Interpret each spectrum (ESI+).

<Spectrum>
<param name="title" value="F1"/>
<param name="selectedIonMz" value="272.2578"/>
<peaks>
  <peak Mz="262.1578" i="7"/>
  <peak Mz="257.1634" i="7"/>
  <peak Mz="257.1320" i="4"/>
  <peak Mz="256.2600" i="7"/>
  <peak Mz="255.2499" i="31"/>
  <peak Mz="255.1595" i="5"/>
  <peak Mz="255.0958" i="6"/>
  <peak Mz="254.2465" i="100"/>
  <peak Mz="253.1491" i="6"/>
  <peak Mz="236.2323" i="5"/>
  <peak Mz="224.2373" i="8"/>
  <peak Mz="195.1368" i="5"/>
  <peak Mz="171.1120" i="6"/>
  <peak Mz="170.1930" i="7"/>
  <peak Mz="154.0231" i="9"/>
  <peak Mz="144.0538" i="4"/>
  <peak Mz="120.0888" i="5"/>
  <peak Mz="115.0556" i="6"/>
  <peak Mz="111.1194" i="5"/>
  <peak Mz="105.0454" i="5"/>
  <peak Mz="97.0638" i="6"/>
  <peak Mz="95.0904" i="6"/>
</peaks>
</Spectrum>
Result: Ion formula C16H34NO2+; adduct and structure open. A better scan would help confirm this. Retention time: 6.2 min.

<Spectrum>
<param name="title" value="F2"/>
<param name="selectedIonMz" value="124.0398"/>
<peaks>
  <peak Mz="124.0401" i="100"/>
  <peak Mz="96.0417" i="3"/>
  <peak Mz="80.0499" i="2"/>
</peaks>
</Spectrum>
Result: Tentative composition C6H6NO2+. A better scan would help confirm this. Retention time: 6.2 min.

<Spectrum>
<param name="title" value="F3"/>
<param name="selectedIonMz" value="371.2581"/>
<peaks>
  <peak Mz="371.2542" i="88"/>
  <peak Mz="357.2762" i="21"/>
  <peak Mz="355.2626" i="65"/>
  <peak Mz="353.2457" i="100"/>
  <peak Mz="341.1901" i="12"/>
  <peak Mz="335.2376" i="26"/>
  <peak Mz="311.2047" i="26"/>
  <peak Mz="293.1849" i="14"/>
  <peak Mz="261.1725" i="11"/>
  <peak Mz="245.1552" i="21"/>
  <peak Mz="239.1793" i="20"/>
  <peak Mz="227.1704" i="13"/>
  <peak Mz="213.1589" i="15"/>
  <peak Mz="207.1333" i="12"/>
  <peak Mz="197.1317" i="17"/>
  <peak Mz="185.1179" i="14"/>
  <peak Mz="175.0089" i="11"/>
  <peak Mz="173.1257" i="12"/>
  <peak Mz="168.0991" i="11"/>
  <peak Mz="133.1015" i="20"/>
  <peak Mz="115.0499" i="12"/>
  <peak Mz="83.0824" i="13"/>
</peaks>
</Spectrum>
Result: Mass differences fit 2 H2O to 335.2376. By mass alone: 133.1015 C10H13+, 115.0499 C4H7N2O2+. No confident formula. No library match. Retention time: 6.2 min.

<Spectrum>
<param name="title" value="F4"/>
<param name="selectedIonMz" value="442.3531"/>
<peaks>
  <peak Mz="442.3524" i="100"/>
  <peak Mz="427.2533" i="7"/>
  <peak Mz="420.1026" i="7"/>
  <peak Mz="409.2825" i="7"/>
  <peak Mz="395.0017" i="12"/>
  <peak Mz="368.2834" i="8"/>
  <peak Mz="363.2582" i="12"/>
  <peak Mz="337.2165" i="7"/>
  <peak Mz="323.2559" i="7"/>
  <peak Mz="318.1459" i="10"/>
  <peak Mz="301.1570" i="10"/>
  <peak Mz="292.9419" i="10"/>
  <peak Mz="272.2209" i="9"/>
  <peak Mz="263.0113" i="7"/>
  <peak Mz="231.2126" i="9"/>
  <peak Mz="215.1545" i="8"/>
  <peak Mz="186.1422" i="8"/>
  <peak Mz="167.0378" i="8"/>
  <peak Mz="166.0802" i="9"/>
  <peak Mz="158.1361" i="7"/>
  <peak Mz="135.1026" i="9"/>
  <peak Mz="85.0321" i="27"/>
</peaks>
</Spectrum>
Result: Tentative composition C25H48NO5+. A better scan would help confirm this. Retention time: 6.2 min.

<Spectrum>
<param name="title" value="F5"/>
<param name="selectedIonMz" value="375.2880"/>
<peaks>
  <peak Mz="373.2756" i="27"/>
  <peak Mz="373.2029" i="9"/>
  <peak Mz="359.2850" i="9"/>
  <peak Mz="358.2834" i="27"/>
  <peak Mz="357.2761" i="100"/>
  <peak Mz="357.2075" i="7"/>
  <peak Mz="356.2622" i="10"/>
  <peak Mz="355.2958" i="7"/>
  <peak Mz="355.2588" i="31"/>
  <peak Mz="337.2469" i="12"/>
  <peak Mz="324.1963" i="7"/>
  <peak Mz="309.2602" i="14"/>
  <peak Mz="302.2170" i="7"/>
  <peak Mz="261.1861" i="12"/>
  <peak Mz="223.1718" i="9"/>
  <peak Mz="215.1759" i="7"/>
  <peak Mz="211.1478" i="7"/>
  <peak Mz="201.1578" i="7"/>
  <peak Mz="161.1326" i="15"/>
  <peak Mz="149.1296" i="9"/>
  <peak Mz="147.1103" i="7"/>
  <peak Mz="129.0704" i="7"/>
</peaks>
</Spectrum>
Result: Tentative composition C24H39O3+. Retention time: 6.3 min.

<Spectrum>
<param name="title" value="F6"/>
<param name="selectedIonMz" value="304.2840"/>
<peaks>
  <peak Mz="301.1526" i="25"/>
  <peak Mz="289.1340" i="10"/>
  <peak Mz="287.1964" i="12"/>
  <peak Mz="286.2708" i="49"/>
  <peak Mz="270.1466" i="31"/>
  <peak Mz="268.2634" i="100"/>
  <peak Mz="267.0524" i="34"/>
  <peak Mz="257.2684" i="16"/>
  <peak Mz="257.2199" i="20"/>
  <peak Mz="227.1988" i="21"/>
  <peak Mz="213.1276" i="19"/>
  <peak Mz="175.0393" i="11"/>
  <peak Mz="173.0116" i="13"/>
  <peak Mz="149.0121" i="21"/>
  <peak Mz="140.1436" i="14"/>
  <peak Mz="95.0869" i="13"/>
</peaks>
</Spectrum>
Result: Mass differences fit 2 H2O to 268.2634. No confident formula. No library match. Retention time: 6.3 min.

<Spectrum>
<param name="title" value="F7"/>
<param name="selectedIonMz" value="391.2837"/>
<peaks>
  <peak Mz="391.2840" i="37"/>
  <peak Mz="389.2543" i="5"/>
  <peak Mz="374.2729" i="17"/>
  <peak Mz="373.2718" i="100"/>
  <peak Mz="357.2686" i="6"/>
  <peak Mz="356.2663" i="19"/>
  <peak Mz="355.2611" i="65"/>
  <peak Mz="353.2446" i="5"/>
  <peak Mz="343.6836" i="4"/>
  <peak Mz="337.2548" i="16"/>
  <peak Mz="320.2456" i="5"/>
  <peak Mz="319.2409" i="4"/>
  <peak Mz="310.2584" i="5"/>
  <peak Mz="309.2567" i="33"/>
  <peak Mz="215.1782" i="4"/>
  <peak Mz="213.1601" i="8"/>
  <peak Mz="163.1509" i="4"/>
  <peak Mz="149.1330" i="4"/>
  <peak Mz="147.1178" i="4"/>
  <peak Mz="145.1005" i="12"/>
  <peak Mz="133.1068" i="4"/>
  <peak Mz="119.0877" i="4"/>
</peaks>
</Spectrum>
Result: Ion formula C24H39O4+; adduct and structure open. A better scan would help confirm this. Retention time: 6.3 min.

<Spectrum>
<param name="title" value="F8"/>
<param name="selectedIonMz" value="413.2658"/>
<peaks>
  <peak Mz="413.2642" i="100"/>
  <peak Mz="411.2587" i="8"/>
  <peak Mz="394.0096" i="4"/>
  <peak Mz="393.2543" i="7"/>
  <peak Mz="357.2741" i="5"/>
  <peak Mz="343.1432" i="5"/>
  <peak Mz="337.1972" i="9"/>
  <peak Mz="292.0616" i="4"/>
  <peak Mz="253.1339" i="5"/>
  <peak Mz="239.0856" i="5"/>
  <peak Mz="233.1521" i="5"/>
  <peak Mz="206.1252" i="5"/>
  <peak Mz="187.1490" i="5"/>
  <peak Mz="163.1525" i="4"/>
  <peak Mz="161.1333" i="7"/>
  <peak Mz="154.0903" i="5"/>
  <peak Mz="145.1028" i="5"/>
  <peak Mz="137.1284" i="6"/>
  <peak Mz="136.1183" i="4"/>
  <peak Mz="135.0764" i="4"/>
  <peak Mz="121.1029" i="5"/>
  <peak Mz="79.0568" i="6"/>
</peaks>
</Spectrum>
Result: Tentative composition C24H38NaO4+. Retention time: 6.3 min.

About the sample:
Organism or sample type: Mus musculus
Instrument: maXis
Preparation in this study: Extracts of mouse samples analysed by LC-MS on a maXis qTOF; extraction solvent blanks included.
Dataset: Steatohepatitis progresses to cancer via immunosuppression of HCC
